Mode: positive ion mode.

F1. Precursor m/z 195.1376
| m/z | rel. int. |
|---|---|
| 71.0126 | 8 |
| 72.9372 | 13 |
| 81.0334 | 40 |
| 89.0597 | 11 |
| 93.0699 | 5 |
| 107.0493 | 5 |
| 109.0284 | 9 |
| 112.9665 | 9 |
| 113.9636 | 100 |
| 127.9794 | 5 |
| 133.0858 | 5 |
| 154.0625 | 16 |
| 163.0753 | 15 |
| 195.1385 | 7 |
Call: Ion C12H19O2+, likely [M+H]+ of C12H18O2; structure open. Some main peaks are unassigned, so the spectrum may be mixed. tR 10.1 min.

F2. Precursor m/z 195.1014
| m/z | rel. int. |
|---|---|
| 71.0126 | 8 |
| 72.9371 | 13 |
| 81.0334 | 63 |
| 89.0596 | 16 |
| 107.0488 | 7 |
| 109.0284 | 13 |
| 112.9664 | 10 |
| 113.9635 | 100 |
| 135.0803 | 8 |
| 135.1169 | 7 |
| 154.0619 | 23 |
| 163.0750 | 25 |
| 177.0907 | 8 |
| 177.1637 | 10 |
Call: Ion C11H15O3+, likely [M+H]+ of C11H14O3; structure open. This scan alone may not settle the call. tR 10.1 min.
Fragment ions: 71.0126 C3H3O2+ | 81.0334 C5H5O+ | 107.0488 C7H7O+ (C4H8O2 lost) | 109.0284 C6H5O2+ (C5H10O lost) | 135.0803 C9H11O+ (C2H4O2 lost) | 154.0619 C8H10O3+• | 163.0750 C10H11O2+ (CH4O lost) | 177.0907 C11H13O2+ (H2O lost)

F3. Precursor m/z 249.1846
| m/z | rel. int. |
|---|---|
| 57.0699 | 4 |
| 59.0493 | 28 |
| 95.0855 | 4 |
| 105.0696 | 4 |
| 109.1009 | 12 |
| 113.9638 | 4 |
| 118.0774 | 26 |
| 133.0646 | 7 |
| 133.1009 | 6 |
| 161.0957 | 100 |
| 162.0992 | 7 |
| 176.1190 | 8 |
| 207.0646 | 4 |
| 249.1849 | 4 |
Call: Ion C16H25O2+, likely [M+H]+ of C16H24O2; structure open. tR 10.1 min.
Fragment ions: 57.0699 C4H9+ | 59.0493 C3H7O+ | 109.1009 C8H13+ | 118.0774 C9H10+• | 133.0646 C9H9O+ | 133.1009 C10H13+ | 161.0957 C11H13O+ (C5H12O lost) | 249.1849 C16H25O2+ precursor

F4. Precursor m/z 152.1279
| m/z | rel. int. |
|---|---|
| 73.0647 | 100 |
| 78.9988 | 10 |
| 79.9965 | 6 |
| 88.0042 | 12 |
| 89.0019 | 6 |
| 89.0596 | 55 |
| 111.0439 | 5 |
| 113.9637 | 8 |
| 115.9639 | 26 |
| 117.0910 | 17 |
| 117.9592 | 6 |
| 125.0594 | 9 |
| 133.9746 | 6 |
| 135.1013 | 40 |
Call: Tentatively 2-(2-Ethoxyethoxy)ethanol, CCOCCOCCO (C6H14O3, [M+NH4]+). Likely class: Organooxygen compounds. tR 10.1 min.
Fragment ions: 73.0647 C4H9O+ (C2H9NO2 lost) | 89.0596 C4H9O2+ (C2H9NO lost) | 117.0910 C6H13O2+ (H2O + NH3 lost) | 135.1013 C6H15O3+ (NH3 lost)
Chance of each structure for C6H14O3 [M+NH4]+: 2-(2-Ethoxyethoxy)ethanol, CCOCCOCCO: 0.67 | none of these: 0.33

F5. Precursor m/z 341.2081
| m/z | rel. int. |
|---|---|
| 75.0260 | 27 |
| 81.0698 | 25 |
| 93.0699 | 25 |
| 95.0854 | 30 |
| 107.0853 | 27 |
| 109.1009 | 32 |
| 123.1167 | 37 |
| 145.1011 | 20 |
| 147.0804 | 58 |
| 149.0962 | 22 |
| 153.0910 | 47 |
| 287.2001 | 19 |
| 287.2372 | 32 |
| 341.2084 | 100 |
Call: Ion C20H30NaO3+, likely [M+Na]+ of C20H30O3; structure open. tR 10.1 min.
Fragment ions: 81.0698 C6H9+ | 93.0699 C7H9+ | 95.0854 C7H11+ | 107.0853 C8H11+ | 109.1009 C8H13+ | 123.1167 C9H15+ | 145.1011 C11H13+ | 147.0804 C10H11O+ | 149.0962 C10H13O+ | 153.0910 C9H13O2+ | 287.2001 C19H27O2+ (CH3NaO lost) | 341.2084 C20H30NaO3+ precursor

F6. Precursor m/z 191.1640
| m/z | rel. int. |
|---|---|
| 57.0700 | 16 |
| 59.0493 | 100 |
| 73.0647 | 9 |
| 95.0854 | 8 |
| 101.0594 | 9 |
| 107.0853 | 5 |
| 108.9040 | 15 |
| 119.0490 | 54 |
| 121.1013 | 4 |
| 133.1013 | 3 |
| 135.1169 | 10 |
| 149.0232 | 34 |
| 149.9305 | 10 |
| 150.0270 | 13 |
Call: Ion C10H23O3+, likely [M+H]+ of C10H22O3; structure open. tR 10.1 min.

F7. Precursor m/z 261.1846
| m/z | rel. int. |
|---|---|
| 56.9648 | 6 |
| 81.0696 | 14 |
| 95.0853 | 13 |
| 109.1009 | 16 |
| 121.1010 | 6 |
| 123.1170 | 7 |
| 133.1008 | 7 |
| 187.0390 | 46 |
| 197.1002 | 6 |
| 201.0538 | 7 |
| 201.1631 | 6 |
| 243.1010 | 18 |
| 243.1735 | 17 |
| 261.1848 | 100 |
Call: Composition C17H25O2+; not identified further. tR 10.1 min.
Fragment ions: 81.0696 C6H9+ | 95.0853 C7H11+ | 109.1009 C8H13+ | 121.1010 C9H13+ | 123.1170 C9H15+ | 133.1008 C10H13+ | 201.1631 C15H21+ (C2H4O2 lost) | 243.1735 C17H23O+ (H2O lost) | 261.1848 C17H25O2+ precursor

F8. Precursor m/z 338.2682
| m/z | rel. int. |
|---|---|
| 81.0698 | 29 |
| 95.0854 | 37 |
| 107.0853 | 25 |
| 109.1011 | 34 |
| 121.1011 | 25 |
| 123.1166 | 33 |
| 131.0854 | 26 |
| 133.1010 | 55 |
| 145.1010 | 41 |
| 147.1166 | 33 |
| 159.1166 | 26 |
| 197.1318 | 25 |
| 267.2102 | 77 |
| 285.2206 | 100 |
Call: Tentative composition C20H36NO3+. tR 10.2 min.
Fragment ions: 81.0698 C6H9+ | 95.0854 C7H11+ | 107.0853 C8H11+ | 109.1011 C8H13+ | 121.1011 C9H13+ | 123.1166 C9H15+ | 131.0854 C10H11+ | 133.1010 C10H13+ | 145.1010 C11H13+ | 147.1166 C11H15+ | 159.1166 C12H15+ | 267.2102 C20H27+ (H9NO3 lost) | 285.2206 C20H29O+ (2 H2O + NH3 lost)

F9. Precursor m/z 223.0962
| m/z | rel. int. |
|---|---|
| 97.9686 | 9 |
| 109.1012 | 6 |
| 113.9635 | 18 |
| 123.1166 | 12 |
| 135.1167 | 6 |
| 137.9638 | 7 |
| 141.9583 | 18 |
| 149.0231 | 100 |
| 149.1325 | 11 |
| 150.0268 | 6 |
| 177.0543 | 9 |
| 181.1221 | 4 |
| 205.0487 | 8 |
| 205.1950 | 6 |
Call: Tentatively Diethyl phthalate, CCOC(=O)c1ccccc1C(=O)OCC (C12H14O4, [M+H]+). Likely class: Benzene and substituted derivatives. tR 10.2 min.
Fragment ions: 109.1012 C8H13+ | 123.1166 C9H15+ (C3O4 lost) | 135.1167 C10H15+ (C2O4 lost) | 149.0231 C8H5O3+ (C4H10O lost) | 177.0543 C10H9O3+ (C2H6O lost)
Chance of each structure for C12H14O4 [M+H]+: Diethyl phthalate, CCOC(=O)c1ccccc1C(=O)OCC: 0.60 | none of these: 0.40

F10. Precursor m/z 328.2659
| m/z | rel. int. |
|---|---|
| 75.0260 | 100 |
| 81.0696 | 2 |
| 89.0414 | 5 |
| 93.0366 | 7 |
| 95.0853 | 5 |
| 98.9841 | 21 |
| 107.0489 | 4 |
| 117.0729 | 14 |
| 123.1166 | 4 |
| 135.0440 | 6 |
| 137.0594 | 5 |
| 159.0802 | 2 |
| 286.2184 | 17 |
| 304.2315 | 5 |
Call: Tentative composition C19H38NOS+. This scan alone may not settle the call. tR 10.2 min.
Fragment ions: 75.0260 C3H7S+ | 89.0414 C4H9S+ | 93.0366 C3H9OS+ | 95.0853 C7H11+ | 107.0489 C7H7O+ | 117.0729 C6H13S+ | 123.1166 C9H15+ | 286.2184 C16H32NOS+ (C3H6 lost)

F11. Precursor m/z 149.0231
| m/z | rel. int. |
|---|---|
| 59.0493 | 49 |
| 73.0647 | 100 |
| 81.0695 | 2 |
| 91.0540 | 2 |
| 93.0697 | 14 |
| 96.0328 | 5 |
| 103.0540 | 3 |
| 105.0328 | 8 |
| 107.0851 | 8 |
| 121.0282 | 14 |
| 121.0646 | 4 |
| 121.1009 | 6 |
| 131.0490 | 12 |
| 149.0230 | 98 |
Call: Composition C8H5O3+; not identified further. Possibly formed in the source. Some main peaks are unassigned, so the spectrum may be mixed. tR 10.2 min.

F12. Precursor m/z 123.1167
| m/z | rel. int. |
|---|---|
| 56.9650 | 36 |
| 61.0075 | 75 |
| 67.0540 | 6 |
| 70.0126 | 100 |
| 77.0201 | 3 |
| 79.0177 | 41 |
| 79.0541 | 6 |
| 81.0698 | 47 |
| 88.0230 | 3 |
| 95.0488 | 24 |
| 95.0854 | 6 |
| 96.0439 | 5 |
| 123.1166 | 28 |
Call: Composition C9H15+; not identified further. This scan alone may not settle the call. tR 10.2 min.

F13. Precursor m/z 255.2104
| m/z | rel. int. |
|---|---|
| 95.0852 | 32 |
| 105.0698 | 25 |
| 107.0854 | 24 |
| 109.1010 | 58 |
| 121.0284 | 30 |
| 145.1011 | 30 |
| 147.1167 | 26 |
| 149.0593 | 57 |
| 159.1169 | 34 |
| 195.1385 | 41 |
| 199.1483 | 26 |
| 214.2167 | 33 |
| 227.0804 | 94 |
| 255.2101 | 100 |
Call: Tentative composition C19H27+. This spectrum alone may not be enough to confirm it. tR 10.2 min.
Fragment ions: 95.0852 C7H11+ | 105.0698 C8H9+ | 107.0854 C8H11+ | 109.1010 C8H13+ | 145.1011 C11H13+ | 147.1167 C11H15+ | 159.1169 C12H15+ (C7H12 lost) | 199.1483 C15H19+ (C4H8 lost) | 255.2101 C19H27+ precursor
Chance of each structure: C=C1CCCC2(C)c3ccc(C(C)C)cc3CCC12 as [M+H]+: 0.25 | 18-Norabieta-8,11,13-trien-4-ol, CC(C)c1ccc2c(c1)CCC1C(C)(O)CCCC21C as [M+H-H2O]+: 0.20 | C=C1CCC(C)C2c3ccc(C(C)C)cc3CCC12 as [M+H]+: 0.04 | CC1=CCC2(C)c3ccc(C(C)C)cc3CCC2C1 as [M+H]+: 0.04 | none of these: 0.47

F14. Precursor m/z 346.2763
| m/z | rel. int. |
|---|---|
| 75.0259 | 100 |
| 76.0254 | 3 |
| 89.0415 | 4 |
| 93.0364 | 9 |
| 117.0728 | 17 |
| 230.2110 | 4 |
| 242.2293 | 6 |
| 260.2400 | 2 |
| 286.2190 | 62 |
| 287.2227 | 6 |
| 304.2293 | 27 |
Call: Tentative composition C19H40NO2S+. This ion alone may not settle the call. tR 10.2 min.
Fragment ions: 75.0259 C3H7S+ | 89.0415 C4H9S+ | 93.0364 C3H9OS+ | 117.0728 C6H13S+ | 230.2110 C13H28NO2+ | 286.2190 C16H32NOS+ (C3H8O lost) | 304.2293 C16H34NO2S+ (C3H6 lost)

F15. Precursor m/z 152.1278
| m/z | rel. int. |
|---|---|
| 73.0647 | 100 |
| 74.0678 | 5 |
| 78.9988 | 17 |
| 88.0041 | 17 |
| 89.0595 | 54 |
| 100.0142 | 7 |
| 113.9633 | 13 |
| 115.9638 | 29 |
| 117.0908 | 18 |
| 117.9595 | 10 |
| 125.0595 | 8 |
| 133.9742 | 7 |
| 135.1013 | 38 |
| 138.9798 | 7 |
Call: Tentatively 2-(2-Ethoxyethoxy)ethanol, CCOCCOCCO (C6H14O3, [M+NH4]+). Likely class: Organooxygen compounds. tR 10.3 min.
Fragment ions: 73.0647 C4H9O+ (C2H9NO2 lost) | 89.0595 C4H9O2+ (C2H9NO lost) | 117.0908 C6H13O2+ (H2O + NH3 lost) | 135.1013 C6H15O3+ (NH3 lost)
Chance of each structure for C6H14O3 [M+NH4]+: 2-(2-Ethoxyethoxy)ethanol, CCOCCOCCO: 0.67 | none of these: 0.33

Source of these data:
The study covers: Aspergillaceae sp., Meruliaceae sp.
Mass spectrometer: Q Exactive Plus
Extract: 50/50 methanol/water
Material: unwetted wood shavings
Title: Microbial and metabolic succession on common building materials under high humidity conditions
Tags: metabolomics, built environment, wood
Accession: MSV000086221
